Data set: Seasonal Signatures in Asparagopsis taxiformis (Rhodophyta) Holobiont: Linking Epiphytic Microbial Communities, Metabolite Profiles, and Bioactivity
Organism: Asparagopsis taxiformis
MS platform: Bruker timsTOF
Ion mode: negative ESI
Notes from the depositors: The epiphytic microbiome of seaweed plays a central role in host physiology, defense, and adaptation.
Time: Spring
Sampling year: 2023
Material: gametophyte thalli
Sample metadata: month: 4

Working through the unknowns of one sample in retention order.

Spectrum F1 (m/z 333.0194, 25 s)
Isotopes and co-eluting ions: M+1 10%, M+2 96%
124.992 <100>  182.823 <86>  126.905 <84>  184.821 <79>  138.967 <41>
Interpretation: Reads as inorganic or metal-containing ion. Estimated probability 0.80.

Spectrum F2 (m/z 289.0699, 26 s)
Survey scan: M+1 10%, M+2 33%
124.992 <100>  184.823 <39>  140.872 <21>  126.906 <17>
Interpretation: Ion formula C9H18ClO8-; adduct and structure open. Another ion of the same compound would help confirm this. Some main peaks are unassigned, so the spectrum may be mixed.

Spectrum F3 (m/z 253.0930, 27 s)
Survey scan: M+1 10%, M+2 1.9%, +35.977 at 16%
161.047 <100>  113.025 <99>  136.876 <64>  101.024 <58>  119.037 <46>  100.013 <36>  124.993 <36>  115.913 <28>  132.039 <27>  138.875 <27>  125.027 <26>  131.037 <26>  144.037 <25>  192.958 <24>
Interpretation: Ion C9H17O8-, likely [M-H]- of C9H18O8; structure open. Some main peaks are unassigned, so the spectrum may be mixed.

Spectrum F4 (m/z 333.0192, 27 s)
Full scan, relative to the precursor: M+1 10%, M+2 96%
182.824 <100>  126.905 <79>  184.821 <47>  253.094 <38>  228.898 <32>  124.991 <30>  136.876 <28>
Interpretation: Reads as inorganic or metal-containing ion. Estimated probability 0.80.

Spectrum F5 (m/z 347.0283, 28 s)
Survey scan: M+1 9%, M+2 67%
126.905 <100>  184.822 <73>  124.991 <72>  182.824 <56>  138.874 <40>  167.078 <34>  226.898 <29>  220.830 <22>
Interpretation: Reads as inorganic or metal-containing ion. Estimated probability 0.80.

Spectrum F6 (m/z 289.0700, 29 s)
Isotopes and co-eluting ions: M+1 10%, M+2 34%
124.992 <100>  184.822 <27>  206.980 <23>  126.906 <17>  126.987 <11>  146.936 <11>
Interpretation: Ion formula C9H18ClO8-; adduct and structure open. Another ion of the same compound would help confirm this. Some main peaks are unassigned, so the spectrum may be mixed.

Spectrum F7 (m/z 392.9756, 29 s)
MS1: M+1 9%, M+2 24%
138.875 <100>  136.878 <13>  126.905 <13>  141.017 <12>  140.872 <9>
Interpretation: Reads as inorganic or metal-containing ion. Estimated probability 0.80.

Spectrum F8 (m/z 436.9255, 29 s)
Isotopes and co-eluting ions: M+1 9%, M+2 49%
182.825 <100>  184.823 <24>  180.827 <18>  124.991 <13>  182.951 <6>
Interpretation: Reads as inorganic or metal-containing ion. Estimated probability 0.80.

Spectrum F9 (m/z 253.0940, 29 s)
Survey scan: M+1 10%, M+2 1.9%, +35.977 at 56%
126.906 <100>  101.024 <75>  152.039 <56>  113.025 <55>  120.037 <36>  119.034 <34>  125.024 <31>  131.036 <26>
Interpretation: Ion formula C9H17O8-; adduct and structure open. This scan alone may not settle the call.

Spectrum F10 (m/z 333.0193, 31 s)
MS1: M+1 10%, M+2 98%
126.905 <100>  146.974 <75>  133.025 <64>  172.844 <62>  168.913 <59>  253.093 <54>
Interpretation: Tentative composition C9H18BrO8-. This scan alone may not settle the call.

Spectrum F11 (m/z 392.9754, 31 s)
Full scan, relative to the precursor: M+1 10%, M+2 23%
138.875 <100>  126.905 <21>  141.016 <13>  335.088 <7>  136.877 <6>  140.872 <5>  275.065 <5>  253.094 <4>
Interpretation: Reads as inorganic or metal-containing ion. Estimated probability 0.80.

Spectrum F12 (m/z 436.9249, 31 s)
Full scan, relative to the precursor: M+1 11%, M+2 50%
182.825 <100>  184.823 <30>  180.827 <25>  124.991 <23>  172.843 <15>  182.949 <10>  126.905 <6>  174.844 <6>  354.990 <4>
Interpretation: Reads as inorganic or metal-containing ion. Estimated probability 0.80.

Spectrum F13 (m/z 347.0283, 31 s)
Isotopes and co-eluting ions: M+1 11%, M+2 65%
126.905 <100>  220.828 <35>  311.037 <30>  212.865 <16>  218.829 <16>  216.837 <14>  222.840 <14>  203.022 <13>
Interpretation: Reads as inorganic or metal-containing ion. Estimated probability 0.80.

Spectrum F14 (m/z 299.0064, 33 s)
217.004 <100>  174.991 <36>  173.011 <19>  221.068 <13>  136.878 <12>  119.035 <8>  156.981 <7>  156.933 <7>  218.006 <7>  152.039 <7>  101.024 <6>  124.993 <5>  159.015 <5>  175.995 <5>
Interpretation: Unknown. The spectrum may be mixed.

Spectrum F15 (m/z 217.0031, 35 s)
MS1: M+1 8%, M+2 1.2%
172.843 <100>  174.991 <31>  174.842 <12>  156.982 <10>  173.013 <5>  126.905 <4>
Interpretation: Reads as inorganic or metal-containing ion. Estimated probability 0.80.

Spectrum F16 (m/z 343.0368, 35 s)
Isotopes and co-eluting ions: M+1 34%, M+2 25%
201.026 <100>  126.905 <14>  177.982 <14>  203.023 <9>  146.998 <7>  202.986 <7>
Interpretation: No confident match or formula.

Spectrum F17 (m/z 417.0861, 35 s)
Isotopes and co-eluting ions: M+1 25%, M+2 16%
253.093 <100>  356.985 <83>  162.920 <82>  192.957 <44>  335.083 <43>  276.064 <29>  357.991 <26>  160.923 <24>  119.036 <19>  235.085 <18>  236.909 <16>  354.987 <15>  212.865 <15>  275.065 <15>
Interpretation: Reads as inorganic or metal-containing ion. This scan alone may not settle the call. Estimated probability 0.78.

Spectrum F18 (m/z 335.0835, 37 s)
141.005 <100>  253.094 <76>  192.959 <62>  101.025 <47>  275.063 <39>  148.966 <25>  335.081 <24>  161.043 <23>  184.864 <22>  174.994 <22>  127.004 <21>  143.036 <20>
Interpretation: Precursor loses C2H4O2 to 275.063. The spectrum may be mixed.

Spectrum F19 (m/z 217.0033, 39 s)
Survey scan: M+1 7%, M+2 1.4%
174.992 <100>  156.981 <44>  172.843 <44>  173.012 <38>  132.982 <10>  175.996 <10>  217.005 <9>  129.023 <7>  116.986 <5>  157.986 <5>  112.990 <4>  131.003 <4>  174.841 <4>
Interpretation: Reads as inorganic or metal-containing ion. This scan alone may not settle the call. Estimated probability 0.78.

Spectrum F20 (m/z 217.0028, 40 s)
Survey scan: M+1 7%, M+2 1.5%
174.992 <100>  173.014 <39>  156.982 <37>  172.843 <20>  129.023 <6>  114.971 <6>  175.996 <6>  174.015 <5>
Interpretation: Reads as inorganic or metal-containing ion. This scan alone may not settle the call. Estimated probability 0.78.

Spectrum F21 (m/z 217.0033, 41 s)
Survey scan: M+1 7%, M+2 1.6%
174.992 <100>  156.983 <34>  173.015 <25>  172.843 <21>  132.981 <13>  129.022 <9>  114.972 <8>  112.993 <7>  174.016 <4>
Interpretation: Reads as inorganic or metal-containing ion. This scan alone may not settle the call. Estimated probability 0.78.

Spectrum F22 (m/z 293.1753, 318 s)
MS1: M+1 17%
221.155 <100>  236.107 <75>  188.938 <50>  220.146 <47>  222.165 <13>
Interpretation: Ion C17H25O4-, likely [M-H]- of C17H26O4; structure open. Likely class: Prenol lipids. This scan alone may not settle the call. Estimated probability 0.73.
Candidates for C17H26O4 [M-H]-, with the chance of each: 6-Gingerol, CCCCCC(O)CC(=O)CCc1ccc(O)c(OC)c1: 27%; Embelin, CCCCCCCC=CCCc1c(O)c(O)cc(O)c1O: 5%; not listed: 68%
Peaks: 221.155 C14H21O2- (C3H4O2 lost); 220.146 C14H20O2-•

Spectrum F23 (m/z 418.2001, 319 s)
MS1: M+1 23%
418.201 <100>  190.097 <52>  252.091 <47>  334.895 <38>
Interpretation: Tentative composition C22H24N7O2-. Estimated probability 0.60.
Candidates for C22H25N7O2 [M-H]-, with the chance of each: Cn1cc(-c2[nH]c3cc(NC(=O)C(N)C4CCCCC4)cc4c3c2C=NNC4=O)cn1: 30%; not listed: 70%
Peaks: 418.201 C22H24N7O2- precursor; 252.091 C15H12N2O2-•; 190.097 C8H10N6-•

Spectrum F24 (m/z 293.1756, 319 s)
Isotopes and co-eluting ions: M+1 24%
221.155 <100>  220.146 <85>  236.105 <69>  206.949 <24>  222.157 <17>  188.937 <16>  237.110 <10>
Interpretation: [M-H]- of C17H26O4; a weak lead is CC(C)(C)C1=CC(O)(CCC(=O)O)C=C(C(C)(C)C)C1=O or something close to it. Estimated probability 0.50.
Candidates for C17H26O4 [M-H]-, with the chance of each: CC(C)(C)C1=CC(O)(CCC(=O)O)C=C(C(C)(C)C)C1=O: 43%; 2-(3,5-ditert-butyl-4-hydroxyphenoxy)propanoic acid, CC(Oc1cc(C(C)(C)C)c(O)c(C(C)(C)C)c1)C(=O)O: 10%; not listed: 47%
Peaks: 236.105 C13H16O4-•; 221.155 C14H21O2- (C3H4O2 lost); 220.146 C14H20O2-•

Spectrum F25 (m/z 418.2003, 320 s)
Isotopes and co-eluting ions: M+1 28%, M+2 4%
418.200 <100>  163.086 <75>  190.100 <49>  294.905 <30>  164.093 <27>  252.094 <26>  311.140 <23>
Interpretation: Tentative composition C22H24N7O2-. This scan alone may not settle the call. Estimated probability 0.84.
Peaks: 418.200 C22H24N7O2- precursor; 190.100 C12H14O2-•; 163.086 C7H9N5-•

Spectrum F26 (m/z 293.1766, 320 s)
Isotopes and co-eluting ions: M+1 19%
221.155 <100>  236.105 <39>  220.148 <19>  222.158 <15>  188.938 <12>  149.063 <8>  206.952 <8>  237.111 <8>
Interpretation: Ion C17H25O4-, likely [M-H]- of C17H26O4; structure open. Likely class: Prenol lipids. This scan alone may not settle the call. Estimated probability 0.73.
Candidates for C17H26O4 [M-H]-, with the chance of each: 6-Gingerol, CCCCCC(O)CC(=O)CCc1ccc(O)c(OC)c1: 27%; Embelin, CCCCCCCC=CCCc1c(O)c(O)cc(O)c1O: 5%; not listed: 68%
Peaks: 236.105 C13H16O4-•; 221.155 C14H21O2- (C3H4O2 lost)

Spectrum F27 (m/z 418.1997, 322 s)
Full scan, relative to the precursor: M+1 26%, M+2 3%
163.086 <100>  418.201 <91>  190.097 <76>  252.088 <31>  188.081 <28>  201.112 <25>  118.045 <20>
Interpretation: Ion C22H24N7O2-, likely [M-H]- of C22H25N7O2; structure open. Estimated probability 0.73.
Peaks: 418.201 C22H24N7O2- precursor; 252.088 C13H10N5O- (C9H14N2O lost); 190.097 C8H10N6-•; 188.081 C8H8N6-•; 163.086 C7H9N5-•

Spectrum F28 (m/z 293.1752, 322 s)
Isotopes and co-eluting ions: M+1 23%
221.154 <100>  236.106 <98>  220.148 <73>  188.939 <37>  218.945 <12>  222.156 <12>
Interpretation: Ion C17H25O4-, likely [M-H]- of C17H26O4; structure open. Likely class: Prenol lipids. This scan alone may not settle the call. Estimated probability 0.71.
Candidates for C17H26O4 [M-H]-, with the chance of each: 6-Gingerol, CCCCCC(O)CC(=O)CCc1ccc(O)c(OC)c1: 27%; Embelin, CCCCCCCC=CCCc1c(O)c(O)cc(O)c1O: 5%; not listed: 68%
Peaks: 236.106 C13H16O4-•; 221.154 C14H21O2- (C3H4O2 lost)

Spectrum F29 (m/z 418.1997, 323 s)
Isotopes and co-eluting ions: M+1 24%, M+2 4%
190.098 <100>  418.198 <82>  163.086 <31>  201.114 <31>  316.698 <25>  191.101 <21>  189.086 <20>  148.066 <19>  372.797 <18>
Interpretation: Tentative composition C22H24N7O2-. This scan alone may not settle the call.
